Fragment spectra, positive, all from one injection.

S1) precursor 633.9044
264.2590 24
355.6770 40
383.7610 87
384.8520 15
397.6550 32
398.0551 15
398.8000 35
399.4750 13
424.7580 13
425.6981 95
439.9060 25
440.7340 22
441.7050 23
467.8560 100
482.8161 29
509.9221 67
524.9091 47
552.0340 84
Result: Likely inorganic or metal-containing ion. Eluted at 2952 s.

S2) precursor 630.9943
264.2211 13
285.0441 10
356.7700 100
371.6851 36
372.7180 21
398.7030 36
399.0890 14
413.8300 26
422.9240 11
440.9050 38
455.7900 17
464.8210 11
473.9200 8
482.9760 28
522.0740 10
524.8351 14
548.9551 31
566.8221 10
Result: Likely inorganic or metal-containing ion. Eluted at 2952 s.

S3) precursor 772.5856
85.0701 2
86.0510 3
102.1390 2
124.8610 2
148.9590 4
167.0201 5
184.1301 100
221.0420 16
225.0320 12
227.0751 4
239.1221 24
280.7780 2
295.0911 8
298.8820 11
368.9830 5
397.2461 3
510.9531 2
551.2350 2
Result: Tentative composition C43H83NO8P+. Much of the strong signal is not assigned to this ion. Eluted at 2952 s.

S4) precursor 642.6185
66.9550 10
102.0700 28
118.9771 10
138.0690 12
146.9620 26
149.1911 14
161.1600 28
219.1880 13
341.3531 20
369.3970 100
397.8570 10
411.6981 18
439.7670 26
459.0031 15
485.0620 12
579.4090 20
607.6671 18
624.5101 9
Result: Tentative composition C43H80NO2+. Much of the strong signal is not assigned to this ion. Eluted at 2952 s.

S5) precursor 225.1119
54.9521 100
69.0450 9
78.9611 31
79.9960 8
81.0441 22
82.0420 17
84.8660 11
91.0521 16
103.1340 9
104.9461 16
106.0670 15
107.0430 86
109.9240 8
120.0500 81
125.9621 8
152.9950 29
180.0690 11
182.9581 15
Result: The ion is C12H17O4+. A better scan would help confirm this. Much of the strong signal is not assigned to this ion. Eluted at 2953 s.

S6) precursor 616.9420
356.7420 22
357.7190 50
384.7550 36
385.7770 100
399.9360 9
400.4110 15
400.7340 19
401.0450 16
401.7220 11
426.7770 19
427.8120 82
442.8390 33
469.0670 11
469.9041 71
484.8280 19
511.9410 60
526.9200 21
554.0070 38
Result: Likely inorganic or metal-containing ion. Eluted at 2953 s.

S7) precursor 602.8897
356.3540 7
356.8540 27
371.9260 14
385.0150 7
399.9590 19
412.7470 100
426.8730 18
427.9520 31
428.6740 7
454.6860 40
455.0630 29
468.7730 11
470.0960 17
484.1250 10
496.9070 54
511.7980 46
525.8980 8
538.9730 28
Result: Likely inorganic or metal-containing ion. Eluted at 2953 s.

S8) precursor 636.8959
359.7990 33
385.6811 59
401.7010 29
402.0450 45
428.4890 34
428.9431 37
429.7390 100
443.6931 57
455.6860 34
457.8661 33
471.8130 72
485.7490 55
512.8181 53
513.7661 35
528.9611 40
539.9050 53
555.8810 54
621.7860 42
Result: Likely inorganic or metal-containing ion. Eluted at 2954 s.

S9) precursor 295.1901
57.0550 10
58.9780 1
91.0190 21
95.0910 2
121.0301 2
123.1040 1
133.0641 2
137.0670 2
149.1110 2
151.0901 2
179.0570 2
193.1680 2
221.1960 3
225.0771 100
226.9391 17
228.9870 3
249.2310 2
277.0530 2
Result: Likely siloxane background ion. A better scan would help confirm this. Eluted at 2954 s.

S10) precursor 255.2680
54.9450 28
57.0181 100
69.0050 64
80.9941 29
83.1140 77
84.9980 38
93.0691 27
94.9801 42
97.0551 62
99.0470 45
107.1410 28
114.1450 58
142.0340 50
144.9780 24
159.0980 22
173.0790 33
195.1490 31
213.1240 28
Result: Unassigned. Eluted at 2954 s.

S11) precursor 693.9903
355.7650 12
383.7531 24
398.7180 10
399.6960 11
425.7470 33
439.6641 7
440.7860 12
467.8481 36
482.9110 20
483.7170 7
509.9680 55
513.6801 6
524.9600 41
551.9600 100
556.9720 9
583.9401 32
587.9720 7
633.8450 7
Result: Likely inorganic or metal-containing ion. Eluted at 2954 s.

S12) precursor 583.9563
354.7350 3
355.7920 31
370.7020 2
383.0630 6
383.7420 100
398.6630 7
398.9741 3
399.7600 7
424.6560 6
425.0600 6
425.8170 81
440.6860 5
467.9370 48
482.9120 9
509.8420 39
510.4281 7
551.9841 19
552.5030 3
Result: Likely inorganic or metal-containing ion. Eluted at 2954 s.

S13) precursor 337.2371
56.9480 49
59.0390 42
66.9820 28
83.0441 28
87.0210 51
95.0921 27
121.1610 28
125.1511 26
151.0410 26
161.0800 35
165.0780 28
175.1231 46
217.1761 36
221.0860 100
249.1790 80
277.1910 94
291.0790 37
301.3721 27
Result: Tentative composition C20H33O4+. Much of the strong signal is not assigned to this ion. Eluted at 2954 s.

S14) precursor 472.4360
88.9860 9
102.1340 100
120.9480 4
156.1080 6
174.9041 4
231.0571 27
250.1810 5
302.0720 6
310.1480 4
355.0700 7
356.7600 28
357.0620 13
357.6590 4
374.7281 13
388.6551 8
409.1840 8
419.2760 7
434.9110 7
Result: Tentative composition C28H58NO4+. Much of the strong signal is not assigned to this ion. Eluted at 2955 s.

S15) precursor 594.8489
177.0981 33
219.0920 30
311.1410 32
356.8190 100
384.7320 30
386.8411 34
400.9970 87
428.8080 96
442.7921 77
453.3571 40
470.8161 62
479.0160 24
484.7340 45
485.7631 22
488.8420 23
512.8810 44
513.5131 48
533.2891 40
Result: Likely inorganic or metal-containing ion. Eluted at 2955 s.

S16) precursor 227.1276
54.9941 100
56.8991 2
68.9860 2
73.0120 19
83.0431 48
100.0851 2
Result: The ion is C12H19O4+. A better scan would help confirm this. Much of the strong signal is not assigned to this ion. Eluted at 2955 s.

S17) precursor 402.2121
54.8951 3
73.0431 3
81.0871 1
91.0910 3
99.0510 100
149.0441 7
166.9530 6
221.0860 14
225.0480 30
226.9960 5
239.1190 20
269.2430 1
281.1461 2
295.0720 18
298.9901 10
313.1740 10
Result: Likely siloxane background ion. A better scan would help confirm this. Eluted at 2955 s.

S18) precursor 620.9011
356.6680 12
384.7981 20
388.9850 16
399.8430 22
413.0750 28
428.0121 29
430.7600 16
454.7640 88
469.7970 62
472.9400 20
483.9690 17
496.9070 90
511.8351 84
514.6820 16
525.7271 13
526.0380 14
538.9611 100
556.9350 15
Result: Likely inorganic or metal-containing ion. Eluted at 2955 s.

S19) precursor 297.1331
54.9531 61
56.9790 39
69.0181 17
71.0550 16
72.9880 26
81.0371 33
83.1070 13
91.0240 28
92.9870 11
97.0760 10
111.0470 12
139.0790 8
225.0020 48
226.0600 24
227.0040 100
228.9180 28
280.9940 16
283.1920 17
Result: No annotation. Eluted at 2955 s.

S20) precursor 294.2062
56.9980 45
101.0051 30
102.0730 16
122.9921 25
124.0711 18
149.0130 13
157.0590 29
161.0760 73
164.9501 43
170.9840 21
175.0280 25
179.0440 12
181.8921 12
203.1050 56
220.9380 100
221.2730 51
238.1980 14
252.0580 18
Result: Tentative composition C17H28NO3+. Much of the strong signal is not assigned to this ion. Eluted at 2955 s.

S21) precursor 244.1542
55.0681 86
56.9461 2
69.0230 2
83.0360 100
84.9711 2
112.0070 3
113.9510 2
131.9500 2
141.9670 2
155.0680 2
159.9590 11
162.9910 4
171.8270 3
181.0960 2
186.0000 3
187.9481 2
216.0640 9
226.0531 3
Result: Tentative composition C12H22NO4+. Eluted at 2955 s.

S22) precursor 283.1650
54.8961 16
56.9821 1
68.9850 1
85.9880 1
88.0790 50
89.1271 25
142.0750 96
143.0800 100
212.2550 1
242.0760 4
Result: Tentative composition C14H23N2O4+. A better scan would help confirm this. Eluted at 2955 s.

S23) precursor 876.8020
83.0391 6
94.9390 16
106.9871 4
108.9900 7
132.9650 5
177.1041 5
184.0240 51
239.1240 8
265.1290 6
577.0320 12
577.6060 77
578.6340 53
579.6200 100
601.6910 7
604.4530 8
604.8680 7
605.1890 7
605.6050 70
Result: Tentative composition C55H106NO6+. Eluted at 2955 s.

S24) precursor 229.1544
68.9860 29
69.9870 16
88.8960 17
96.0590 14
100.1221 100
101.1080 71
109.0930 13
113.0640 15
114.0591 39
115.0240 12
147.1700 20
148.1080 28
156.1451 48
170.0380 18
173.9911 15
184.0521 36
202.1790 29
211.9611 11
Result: Tentative composition C11H21N2O3+. A better scan would help confirm this. Much of the strong signal is not assigned to this ion. Eluted at 2955 s.

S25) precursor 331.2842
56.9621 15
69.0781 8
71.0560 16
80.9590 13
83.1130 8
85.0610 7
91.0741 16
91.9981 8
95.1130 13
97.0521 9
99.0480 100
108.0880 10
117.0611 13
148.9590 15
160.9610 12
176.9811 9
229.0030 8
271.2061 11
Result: Tentative composition C19H39O4+. Much of the strong signal is not assigned to this ion. Eluted at 2956 s.

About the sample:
Source: Homo sapiens
Acquired on: Orbitrap Eclipse
This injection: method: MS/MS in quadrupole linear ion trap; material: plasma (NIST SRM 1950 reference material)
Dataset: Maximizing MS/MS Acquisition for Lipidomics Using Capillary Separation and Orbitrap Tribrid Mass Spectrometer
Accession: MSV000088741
